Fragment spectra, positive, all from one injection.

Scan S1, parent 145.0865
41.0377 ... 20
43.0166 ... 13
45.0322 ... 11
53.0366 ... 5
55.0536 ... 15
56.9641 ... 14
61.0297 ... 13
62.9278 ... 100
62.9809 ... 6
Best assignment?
Ion formula C7H13O3+; adduct and structure open. A better scan would help confirm this. Much of the strong signal is not assigned to this ion. tR 106 s.

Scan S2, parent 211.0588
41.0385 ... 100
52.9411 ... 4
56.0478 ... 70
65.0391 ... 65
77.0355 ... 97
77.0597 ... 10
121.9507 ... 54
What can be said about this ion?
Tentative composition C8H12NaO5+. This ion alone may not settle the call. (p = 0.57). tR 104 s.

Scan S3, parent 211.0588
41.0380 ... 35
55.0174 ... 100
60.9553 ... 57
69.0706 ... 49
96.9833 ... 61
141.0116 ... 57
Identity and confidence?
Tentative composition C8H12NaO5+. This ion alone may not settle the call. (p = 0.66). tR 106 s.

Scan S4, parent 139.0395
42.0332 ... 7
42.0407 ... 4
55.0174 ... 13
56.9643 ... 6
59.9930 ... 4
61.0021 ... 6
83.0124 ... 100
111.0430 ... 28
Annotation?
Precursor loses CO to 111.0430. Ion C7H7O3+, likely [M+H]+ of C7H6O3; structure open. A better scan would help confirm this. (p = 0.78). tR 117 s.

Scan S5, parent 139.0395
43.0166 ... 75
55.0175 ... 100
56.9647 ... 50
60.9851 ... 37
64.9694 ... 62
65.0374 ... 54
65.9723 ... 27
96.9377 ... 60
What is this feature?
Precursor loses C2H2O3 to 65.0374. Fragments: 65.0374 C5H5+, 55.0175 C3H3O+. Ion C7H7O3+, likely [M+H]+ of C7H6O3; structure open. Much of the strong signal is not assigned to this ion. tR 117 s.

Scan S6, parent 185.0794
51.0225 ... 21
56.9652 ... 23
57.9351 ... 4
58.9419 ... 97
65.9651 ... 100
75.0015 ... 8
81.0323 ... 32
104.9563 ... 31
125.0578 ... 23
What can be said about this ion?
Precursor loses C2H4O2 to 125.0578. By mass alone: 51.0225 C4H3+. Formula: undetermined. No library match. tR 108 s.

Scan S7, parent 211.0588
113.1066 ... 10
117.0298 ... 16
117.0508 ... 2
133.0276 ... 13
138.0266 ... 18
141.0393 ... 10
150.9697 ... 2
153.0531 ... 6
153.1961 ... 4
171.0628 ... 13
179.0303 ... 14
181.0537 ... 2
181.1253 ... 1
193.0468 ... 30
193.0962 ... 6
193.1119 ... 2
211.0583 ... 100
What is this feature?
Precursor loses H2O to 193.0468, CH4O to 179.0303. Assigned ions: 193.0468 C8H10NaO4+, 117.0298 C6H6NaO+. Tentative composition C8H12NaO5+. (p = 0.54). tR 107 s.

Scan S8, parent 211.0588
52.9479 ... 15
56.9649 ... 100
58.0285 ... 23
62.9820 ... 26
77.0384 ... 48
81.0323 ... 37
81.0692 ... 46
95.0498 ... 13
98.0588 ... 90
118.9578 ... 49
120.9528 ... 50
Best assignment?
Tentative composition C8H12NaO5+. A better scan would help confirm this. Much of the strong signal is not assigned to this ion. tR 108 s.

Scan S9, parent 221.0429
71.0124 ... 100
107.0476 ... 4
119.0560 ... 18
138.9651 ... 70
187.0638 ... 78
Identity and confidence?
Tentative composition C9H10NaO5+. tR 108 s.

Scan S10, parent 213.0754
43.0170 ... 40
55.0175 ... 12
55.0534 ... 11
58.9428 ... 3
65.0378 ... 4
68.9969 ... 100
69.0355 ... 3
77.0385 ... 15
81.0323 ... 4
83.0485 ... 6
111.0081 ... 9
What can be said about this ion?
Ion C10H13O5+, likely [M+H]+ of C10H12O5; structure open. A better scan would help confirm this. (p = 0.87). tR 118 s.

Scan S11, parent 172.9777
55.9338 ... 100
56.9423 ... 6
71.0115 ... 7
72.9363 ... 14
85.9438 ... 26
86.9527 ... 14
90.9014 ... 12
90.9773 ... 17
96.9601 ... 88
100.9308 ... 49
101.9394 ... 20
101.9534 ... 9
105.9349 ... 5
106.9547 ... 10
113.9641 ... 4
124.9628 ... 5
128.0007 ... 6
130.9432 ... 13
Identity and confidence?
Reads as inorganic or metal-containing ion. (p = 0.80). tR 109 s.

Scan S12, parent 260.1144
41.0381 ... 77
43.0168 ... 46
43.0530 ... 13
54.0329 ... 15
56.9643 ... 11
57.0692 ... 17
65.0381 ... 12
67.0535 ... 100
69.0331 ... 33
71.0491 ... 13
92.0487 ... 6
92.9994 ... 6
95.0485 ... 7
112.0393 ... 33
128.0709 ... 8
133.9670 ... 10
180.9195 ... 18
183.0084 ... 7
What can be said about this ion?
Peaks explained: 69.0331 C4H5O+, 67.0535 C5H7+, 43.0168 C2H3O+, 41.0381 C3H5+. Tentative composition C11H18NO6+. (p = 0.66). tR 110 s.

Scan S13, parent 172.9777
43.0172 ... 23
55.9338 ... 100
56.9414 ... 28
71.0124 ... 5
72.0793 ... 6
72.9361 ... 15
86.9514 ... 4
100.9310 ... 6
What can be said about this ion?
Reads as inorganic or metal-containing ion. (p = 0.80). tR 109 s.

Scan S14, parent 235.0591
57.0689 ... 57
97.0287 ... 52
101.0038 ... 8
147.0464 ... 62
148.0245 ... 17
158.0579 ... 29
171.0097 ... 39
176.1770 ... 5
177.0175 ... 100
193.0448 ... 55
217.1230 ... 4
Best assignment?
Ion formula C10H12NaO5+; adduct and structure open. This ion alone may not settle the call. tR 119 s.

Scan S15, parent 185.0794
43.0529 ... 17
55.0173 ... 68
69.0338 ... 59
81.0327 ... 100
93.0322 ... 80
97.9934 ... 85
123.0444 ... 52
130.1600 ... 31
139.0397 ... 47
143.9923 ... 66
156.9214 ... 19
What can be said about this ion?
By mass alone: 123.0444 C7H7O2+, 69.0338 C4H5O+, 55.0173 C3H3O+. Formula: undetermined. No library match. tR 108 s.

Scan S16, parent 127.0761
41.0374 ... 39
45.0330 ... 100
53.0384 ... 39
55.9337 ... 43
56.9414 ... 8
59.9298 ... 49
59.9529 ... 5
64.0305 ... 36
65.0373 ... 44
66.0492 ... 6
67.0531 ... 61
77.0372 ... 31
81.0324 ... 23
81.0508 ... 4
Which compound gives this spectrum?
Precursor loses C2H6O to 81.0324, C2H4O2 to 67.0531. Fragments: 77.0372 C6H5+, 67.0531 C5H7+, 65.0373 C5H5+, 53.0384 C4H5+, 45.0330 C2H5O+, 41.0374 C3H5+. Ion C7H11O2+, likely [M+H]+ of C7H10O2; structure open. (p = 0.86). tR 106 s.
Candidates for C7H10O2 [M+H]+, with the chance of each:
  Methyl sorbate, CC=CC=CC(=O)OC 0.32
  methyl bicyclo[1.1.1]pentane-2-carboxylate, COC(=O)C1C2CC1C2 0.09
  2-(methoxymethylidene)cyclopentan-1-one, COC=C1CCCC1=O 0.03
  other 0.56

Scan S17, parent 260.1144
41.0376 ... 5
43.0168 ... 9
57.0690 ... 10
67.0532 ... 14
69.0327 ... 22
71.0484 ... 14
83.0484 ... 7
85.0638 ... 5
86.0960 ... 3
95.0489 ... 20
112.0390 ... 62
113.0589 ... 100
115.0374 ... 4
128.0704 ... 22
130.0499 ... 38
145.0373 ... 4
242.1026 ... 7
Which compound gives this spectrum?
Precursor loses C5H8O4 to 128.0704. Peaks explained: 130.0499 C5H8NO3+, 128.0704 C6H10NO2+, 113.0589 C6H9O2+, 112.0390 C5H6NO2+, 95.0489 C6H7O+, 69.0327 C4H5O+. Tentative composition C11H18NO6+. (p = 0.73). tR 113 s.

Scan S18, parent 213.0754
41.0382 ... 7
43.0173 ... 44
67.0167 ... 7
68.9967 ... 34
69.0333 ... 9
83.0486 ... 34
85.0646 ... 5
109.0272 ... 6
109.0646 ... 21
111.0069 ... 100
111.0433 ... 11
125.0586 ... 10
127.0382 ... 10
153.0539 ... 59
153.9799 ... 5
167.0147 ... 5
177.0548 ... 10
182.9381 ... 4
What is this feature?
Precursor loses C2H4O2 to 153.0539. Fragments: 153.0539 C8H9O3+, 111.0069 C5H3O3+, 109.0646 C7H9O+, 83.0486 C5H7O+, 68.9967 C3HO2+, 43.0173 C2H3O+. Tentative composition C10H13O5+. (p = 0.68). tR 118 s.

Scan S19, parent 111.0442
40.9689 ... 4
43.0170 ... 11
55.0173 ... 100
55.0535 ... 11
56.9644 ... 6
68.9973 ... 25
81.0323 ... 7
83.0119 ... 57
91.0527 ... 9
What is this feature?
Precursor loses C2H4 to 83.0119, C3H6 to 68.9973. Peaks explained: 83.0119 C4H3O2+, 81.0323 C5H5O+, 68.9973 C3HO2+, 55.0535 C4H7+, 55.0173 C3H3O+, 43.0170 C2H3O+. Tentative composition C6H7O2+. (p = 0.50). tR 113 s.

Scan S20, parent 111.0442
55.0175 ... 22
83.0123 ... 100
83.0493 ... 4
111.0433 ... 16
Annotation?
Precursor loses C2H4 to 83.0123. Fragments: 83.0123 C4H3O2+, 55.0175 C3H3O+. Tentative composition C6H7O2+. (p = 0.50). tR 115 s.

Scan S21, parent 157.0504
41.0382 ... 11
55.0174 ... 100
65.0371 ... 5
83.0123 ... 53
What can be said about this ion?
Fragment formulas: 83.0123 C4H3O2+, 55.0174 C3H3O+, 41.0382 C3H5+. Ion C7H9O4+, likely [M+H]+ of C7H8O4; structure open. (p = 0.89). tR 112 s.

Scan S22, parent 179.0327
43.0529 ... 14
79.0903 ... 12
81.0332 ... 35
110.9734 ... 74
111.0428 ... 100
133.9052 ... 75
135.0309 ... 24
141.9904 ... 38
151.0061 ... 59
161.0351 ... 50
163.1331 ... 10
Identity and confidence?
Ion formula C7H8NaO4+; adduct and structure open. This ion alone may not settle the call. Much of the strong signal is not assigned to this ion. tR 116 s.

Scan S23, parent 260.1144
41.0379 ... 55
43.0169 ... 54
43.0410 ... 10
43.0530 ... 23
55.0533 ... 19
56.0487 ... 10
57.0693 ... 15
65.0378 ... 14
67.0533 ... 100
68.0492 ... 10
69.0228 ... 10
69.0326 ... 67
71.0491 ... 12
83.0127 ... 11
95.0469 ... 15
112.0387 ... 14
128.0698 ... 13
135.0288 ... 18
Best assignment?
Precursor loses C5H8O4 to 128.0698. Fragments: 69.0326 C4H5O+, 67.0533 C5H7+, 41.0379 C3H5+. Tentative composition C11H18NO6+. (p = 0.66). tR 114 s.

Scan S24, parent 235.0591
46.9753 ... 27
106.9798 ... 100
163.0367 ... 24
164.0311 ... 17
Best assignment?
Ion formula C10H12NaO5+; adduct and structure open. This ion alone may not settle the call. Much of the strong signal is not assigned to this ion. tR 119 s.

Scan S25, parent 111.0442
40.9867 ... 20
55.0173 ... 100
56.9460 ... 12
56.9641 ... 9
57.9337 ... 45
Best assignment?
Ion C6H7O2+, likely [M+H]+ of C6H6O2; structure open. (p = 0.77). tR 113 s.
Candidates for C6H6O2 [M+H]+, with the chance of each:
  2-Acetylfuran, CC(=O)c1ccco1 0.17
  other 0.83

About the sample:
Listed for the study as a whole: Aspergillus parvulus, Aspergillus christenseniae, Talaromyces islandicus, Penicillium cf. griseofulvum
Instrument: 6545 Q-TOF LC/MS
Data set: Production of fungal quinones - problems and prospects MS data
